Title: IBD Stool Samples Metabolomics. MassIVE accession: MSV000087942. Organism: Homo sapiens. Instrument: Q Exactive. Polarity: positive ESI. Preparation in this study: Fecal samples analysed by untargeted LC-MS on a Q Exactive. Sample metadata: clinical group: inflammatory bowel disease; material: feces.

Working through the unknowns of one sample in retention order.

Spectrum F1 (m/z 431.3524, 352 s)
    69.0703 = 4
    81.0701 = 3
    89.0598 = 4
    90.9767 = 18
    95.0858 = 3
    109.1015 = 3
    119.0858 = 10 "C9H11+"
    133.0863 = 3
    135.0808 = 3
    151.0757 = 100 "C9H11O2+"
    152.0790 = 9
    158.9643 = 9
    165.0916 = 4 "C10H13O2+"
    177.0914 = 9 "C11H13O2+"
    191.1071 = 33 "C12H15O2+"
    192.1106 = 5
    205.1228 = 11 "C13H17O2+"
    226.9517 = 11
Likely formula C28H46O3 ([M+H]+, ion C28H47O3+). Class: Prenol lipids.

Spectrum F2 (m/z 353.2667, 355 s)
    57.0704 = 10 "C4H9+"
    69.0703 = 8 "C5H9+"
    77.9905 = 7
    81.0701 = 9 "C6H9+"
    83.0858 = 11 "C6H11+"
    91.0545 = 8 "C7H7+"
    91.8891 = 12
    95.0857 = 9 "C7H11+"
    103.0866 = 7
    123.0807 = 7 "C8H11O+"
    308.9012 = 11
    313.9452 = 8
    353.2668 = 100 "C19H38NaO4+ (precursor)"
Likely formula C19H38O4 ([M+Na]+, ion C19H38NaO4+). Another ion of the same compound would help confirm this.

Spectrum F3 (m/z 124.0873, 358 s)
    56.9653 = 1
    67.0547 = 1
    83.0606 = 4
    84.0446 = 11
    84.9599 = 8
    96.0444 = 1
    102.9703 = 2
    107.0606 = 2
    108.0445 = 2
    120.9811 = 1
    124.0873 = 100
Tentative composition C6H10N3+. This spectrum alone may not be enough to confirm it.

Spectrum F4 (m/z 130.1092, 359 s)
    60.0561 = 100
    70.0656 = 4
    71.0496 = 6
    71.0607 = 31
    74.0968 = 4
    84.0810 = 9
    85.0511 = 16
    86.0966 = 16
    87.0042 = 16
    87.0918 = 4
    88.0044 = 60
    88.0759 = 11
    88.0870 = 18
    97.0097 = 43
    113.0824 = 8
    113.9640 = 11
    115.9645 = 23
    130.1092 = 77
Tentative composition C4H12N5+.

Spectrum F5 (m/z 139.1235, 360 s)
    57.9353 = 2
    70.0655 = 4 "C4H8N+ (C4H7N lost)"
    72.0811 = 1 "C4H10N+ (C4H5N lost)"
    74.0968 = 11 "C4H12N+ (C4H3N lost)"
    81.0701 = 1 "C6H9+ (C2H6N2 lost)"
    85.0285 = 1
    96.0809 = 2 "C6H10N+ (C2H5N lost)"
    97.0762 = 5 "C5H9N2+ (C3H6 lost)"
    98.0602 = 1
    98.0966 = 10 "C6H12N+ (C2H3N lost)"
    98.9614 = 1
    99.0918 = 1 "C5H11N2+ (C3H4 lost)"
    111.0919 = 5 "C6H11N2+ (C2H4 lost)"
    113.9639 = 2
    116.9722 = 13
    121.0400 = 4
    124.1126 = 1
    139.1234 = 100 "C8H15N2+ (precursor)"
Tentative composition C8H15N2+. A better scan would help confirm this.

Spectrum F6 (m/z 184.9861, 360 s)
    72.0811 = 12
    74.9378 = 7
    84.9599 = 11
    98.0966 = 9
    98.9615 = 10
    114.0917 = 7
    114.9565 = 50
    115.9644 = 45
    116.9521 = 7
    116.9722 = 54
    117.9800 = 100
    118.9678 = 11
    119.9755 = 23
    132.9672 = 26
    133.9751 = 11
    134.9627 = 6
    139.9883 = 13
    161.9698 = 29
Likely inorganic or metal-containing ion. A better scan would help confirm this.

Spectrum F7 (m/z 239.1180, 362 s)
    57.0704 = 5 "C4H9+"
    73.0286 = 7
    89.0598 = 18
    90.9769 = 15
    91.8877 = 6
    91.8903 = 6
    100.1122 = 11
    118.0653 = 6 "C8H8N+"
    121.1014 = 6
    123.0807 = 16 "C8H11O+"
    133.0862 = 8
    135.1172 = 8
    146.0604 = 33 "C9H8NO+ (C6H7N lost)"
    147.0685 = 30 "C9H9NO+•"
    167.1544 = 6
    198.0919 = 7 "C13H12NO+ (C2H3N lost)"
    211.1232 = 10 "C14H15N2+ (CO lost)"
    239.1180 = 100 "C15H15N2O+ (precursor)"
Tentative composition C15H15N2O+. This spectrum alone may not be enough to confirm it.

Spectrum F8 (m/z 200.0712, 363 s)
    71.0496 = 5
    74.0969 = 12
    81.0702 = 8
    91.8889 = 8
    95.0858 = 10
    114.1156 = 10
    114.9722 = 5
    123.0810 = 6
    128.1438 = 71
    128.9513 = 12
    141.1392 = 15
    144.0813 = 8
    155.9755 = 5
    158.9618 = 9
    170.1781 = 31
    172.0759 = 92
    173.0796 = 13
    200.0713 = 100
Tentative composition C12H10NO2+. This spectrum alone may not be enough to confirm it.

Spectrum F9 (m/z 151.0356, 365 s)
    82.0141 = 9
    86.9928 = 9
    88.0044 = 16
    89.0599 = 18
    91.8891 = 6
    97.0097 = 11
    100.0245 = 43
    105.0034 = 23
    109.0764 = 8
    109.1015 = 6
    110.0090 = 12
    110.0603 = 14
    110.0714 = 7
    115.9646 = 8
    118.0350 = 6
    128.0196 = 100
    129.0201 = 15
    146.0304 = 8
Probably not a sample metabolite as such: magnesium adduct ion, MgC5H7N2O2+. A better scan would help confirm this.

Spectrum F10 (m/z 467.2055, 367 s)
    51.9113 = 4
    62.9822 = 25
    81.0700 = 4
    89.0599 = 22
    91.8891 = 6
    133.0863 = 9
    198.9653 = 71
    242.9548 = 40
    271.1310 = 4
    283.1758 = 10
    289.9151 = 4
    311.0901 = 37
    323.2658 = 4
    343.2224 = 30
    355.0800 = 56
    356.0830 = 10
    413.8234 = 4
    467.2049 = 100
By mass alone: 133.0863 C6H13O3+, 89.0599 C4H9O2+, 81.0700 C6H9+. Formula: undetermined. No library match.

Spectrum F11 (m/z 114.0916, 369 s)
    55.0548 = 7 "C4H7+ (C2H5NO lost)"
    56.0500 = 5 "C3H6N+ (C3H6O lost)"
    58.0656 = 12 "C3H8N+ (C3H4O lost)"
    69.0703 = 4 "C5H9+ (CH3NO lost)"
    70.0655 = 27 "C4H8N+ (C2H4O lost)"
    71.0295 = 29
    72.0282 = 6
    72.0811 = 67 "C4H10N+ (C2H2O lost)"
    73.0763 = 5
    74.0967 = 9
    79.0545 = 7 "C6H7+ (H2O + NH3 lost)"
    80.0346 = 8
    86.0839 = 4
    96.0809 = 28 "C6H10N+ (H2O lost)"
    97.0650 = 6 "C6H9O+ (NH3 lost)"
    97.0843 = 4
    98.0965 = 9
    114.0916 = 100 "C6H12NO+ (precursor)"
Likely formula C6H11NO ([M+H]+, ion C6H12NO+).
Structure candidates for C6H11NO [M+H]+, most likely first: 0.08 3-iminohexan-2-one, CCCC(=N)C(C)=O; 0.05 2-Acetylpyrrolidine, CC(=O)C1CCCN1; 0.03 5-iminohexan-2-one, CC(=N)CCC(C)=O; 0.84 none of these

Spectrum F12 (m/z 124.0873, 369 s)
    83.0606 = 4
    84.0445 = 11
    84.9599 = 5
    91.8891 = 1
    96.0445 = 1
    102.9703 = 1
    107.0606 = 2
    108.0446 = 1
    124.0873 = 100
Tentative composition C6H10N3+.

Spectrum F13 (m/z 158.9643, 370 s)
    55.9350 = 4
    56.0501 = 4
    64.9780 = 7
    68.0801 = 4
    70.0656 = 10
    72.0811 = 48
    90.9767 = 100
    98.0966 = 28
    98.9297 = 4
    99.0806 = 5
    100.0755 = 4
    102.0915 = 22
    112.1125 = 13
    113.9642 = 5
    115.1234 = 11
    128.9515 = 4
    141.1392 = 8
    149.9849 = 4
Formula: undetermined. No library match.

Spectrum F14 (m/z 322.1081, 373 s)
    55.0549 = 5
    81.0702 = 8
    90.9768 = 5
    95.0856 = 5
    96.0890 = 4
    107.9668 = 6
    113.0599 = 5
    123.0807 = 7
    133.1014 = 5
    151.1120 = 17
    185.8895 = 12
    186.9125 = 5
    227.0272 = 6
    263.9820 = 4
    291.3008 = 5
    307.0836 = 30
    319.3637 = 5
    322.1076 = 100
By mass alone: 123.0807 C8H11O+, 113.0599 C6H9O2+, 95.0856 C7H11+, 81.0702 C6H9+, 55.0549 C4H7+. Formula: undetermined. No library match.

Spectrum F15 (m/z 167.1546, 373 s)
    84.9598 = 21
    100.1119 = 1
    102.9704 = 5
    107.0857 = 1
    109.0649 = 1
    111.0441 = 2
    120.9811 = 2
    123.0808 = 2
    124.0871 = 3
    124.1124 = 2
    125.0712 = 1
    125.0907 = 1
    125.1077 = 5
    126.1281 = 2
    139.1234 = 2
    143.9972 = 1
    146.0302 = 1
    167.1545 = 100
Tentative composition C10H19N2+. This spectrum alone may not be enough to confirm it.

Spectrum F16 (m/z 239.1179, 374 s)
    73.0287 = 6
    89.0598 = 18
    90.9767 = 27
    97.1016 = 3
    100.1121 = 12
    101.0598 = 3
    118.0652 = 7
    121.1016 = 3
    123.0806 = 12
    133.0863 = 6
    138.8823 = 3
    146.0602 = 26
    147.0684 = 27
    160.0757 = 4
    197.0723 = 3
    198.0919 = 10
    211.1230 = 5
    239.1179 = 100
Tentative composition C15H15N2O+. This spectrum alone may not be enough to confirm it.

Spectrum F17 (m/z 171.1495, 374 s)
    55.0547 = 2
    69.0702 = 3
    72.0448 = 13 "C3H6NO+ (C6H13N lost)"
    72.0811 = 6 "C4H10N+ (C5H9NO lost)"
    74.0603 = 4 "C3H8NO+ (C6H11N lost)"
    83.0857 = 7 "C6H11+ (C3H8N2O lost)"
    86.0966 = 5 "C5H12N+ (C4H7NO lost)"
    89.0710 = 24 "C3H9N2O+ (C6H10 lost)"
    95.0855 = 5 "C7H11+ (C2H8N2O lost)"
    100.1122 = 100 "C6H14N+ (C3H5NO lost)"
    101.1156 = 7
    109.1012 = 3
    111.0807 = 4 "C7H11O+ (C2H8N2 lost)"
    116.0706 = 3
    128.1436 = 7 "C8H18N+ (HNCO lost)"
    130.0614 = 3
    149.9405 = 5
    171.1494 = 29 "C9H19N2O+ (precursor)"
Likely formula C9H18N2O ([M+H]+, ion C9H19N2O+).
Structure candidates for C9H18N2O [M+H]+, most likely first: 0.21 2-amino-N-cyclohexylpropanamide, CC(N)C(=O)NC1CCCCC1; 0.79 none of these

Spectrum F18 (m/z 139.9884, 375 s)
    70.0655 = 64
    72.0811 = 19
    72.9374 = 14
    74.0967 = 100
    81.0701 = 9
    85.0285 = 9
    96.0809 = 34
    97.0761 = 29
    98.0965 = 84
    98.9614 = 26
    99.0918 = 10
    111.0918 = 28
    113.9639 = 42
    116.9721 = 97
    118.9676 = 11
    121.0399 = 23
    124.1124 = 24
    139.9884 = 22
Likely inorganic or metal-containing ion. A better scan would help confirm this.

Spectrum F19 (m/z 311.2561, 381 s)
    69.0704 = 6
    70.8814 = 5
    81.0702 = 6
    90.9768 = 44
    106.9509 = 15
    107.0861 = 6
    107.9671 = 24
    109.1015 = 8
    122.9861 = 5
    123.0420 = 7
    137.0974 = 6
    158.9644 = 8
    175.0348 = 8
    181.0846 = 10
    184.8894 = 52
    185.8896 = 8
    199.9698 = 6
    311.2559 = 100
Ion formula C17H36NaO3+; adduct and structure open. Another ion of the same compound would help confirm this. Much of the strong signal is not assigned to this ion.

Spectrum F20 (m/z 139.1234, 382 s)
    57.9353 = 2
    70.0655 = 4 "C4H8N+ (C4H7N lost)"
    72.9375 = 2
    74.0967 = 21 "C4H12N+ (C4H3N lost)"
    96.0809 = 2 "C6H10N+ (C2H5N lost)"
    97.0762 = 8 "C5H9N2+ (C3H6 lost)"
    98.0714 = 2
    98.0965 = 12 "C6H12N+ (C2H3N lost)"
    98.9614 = 4
    111.0919 = 5 "C6H11N2+ (C2H4 lost)"
    111.9687 = 1
    112.9670 = 2
    113.9639 = 3
    116.9722 = 18
    121.0400 = 7
    122.0717 = 2
    124.1125 = 2
    139.1234 = 100 "C8H15N2+ (precursor)"
Tentative composition C8H15N2+. A better scan would help confirm this.

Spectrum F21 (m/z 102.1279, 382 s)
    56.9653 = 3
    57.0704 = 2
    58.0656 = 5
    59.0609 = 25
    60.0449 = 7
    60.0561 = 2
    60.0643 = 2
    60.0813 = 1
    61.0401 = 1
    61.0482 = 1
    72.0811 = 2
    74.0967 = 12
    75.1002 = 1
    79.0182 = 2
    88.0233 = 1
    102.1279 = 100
Ion formula C6H16N+; adduct and structure open.

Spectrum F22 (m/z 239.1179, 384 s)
    73.0287 = 4
    89.0598 = 17
    90.9767 = 35
    91.8898 = 3
    94.0652 = 4 "C6H8N+"
    100.1122 = 8
    118.0653 = 7 "C8H8N+"
    123.0807 = 9 "C8H11O+"
    133.0865 = 5
    135.1169 = 4
    146.0604 = 24 "C9H8NO+ (C6H7N lost)"
    147.0683 = 27 "C9H9NO+•"
    148.0706 = 3
    160.0760 = 3 "C10H10NO+ (C5H5N lost)"
    198.0920 = 6 "C13H12NO+ (C2H3N lost)"
    211.1237 = 3 "C14H15N2+ (CO lost)"
    222.0915 = 3 "C15H12NO+ (NH3 lost)"
    239.1180 = 100 "C15H15N2O+ (precursor)"
Tentative composition C15H15N2O+. This spectrum alone may not be enough to confirm it.

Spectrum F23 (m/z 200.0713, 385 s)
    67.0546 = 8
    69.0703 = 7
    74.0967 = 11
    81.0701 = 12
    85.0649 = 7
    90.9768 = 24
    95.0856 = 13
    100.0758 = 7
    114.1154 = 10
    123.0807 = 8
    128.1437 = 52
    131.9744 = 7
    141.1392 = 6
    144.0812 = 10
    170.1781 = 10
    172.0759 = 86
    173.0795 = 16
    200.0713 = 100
Neutral losses: CO to 172.0759. By mass alone: 144.0812 C10H10N+, 123.0807 C8H11O+, 67.0546 C5H7+. Formula: undetermined. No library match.

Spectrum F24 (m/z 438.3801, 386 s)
    57.0704 = 9 "C4H9+"
    67.0546 = 8 "C5H7+"
    89.0598 = 100
    90.9768 = 20
    95.0854 = 6 "C7H11+"
    121.1017 = 8 "C9H13+"
    123.1171 = 6 "C9H15+"
    133.0863 = 68
    134.0896 = 6
    145.1019 = 7 "C11H13+"
    177.1124 = 10
    195.1230 = 8 "C8H19O5+"
    231.8772 = 6
    239.1491 = 70 "C10H23O6+"
    249.9919 = 7
    273.3318 = 6
    282.3489 = 7
    293.9076 = 7
Likely formula C23H48O6 ([M+NH4]+, ion C23H52NO6+). Class: Organooxygen compounds.
Structure candidates for C23H48O6 [M+NH4]+, most likely first: 0.13 2-[2-[2-[2-(2-tridecoxyethoxy)ethoxy]ethoxy]ethoxy]ethanol, CCCCCCCCCCCCCOCCOCCOCCOCCOCCO; 0.08 CCCCCCCCCCCC(C)OCCOCCOCCOCCOCCO (in silico); 0.03 CCCCCCCC(CCCCC)OCCOCCOCCOCCOCCO; 0.76 none of these

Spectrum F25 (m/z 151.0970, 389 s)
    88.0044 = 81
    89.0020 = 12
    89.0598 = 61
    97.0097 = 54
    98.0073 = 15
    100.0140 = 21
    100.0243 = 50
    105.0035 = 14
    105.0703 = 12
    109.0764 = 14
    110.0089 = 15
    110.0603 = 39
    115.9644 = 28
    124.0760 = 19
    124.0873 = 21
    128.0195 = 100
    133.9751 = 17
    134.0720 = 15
Ion formula C6H15O4+; adduct and structure open. A better scan would help confirm this. Much of the strong signal is not assigned to this ion.
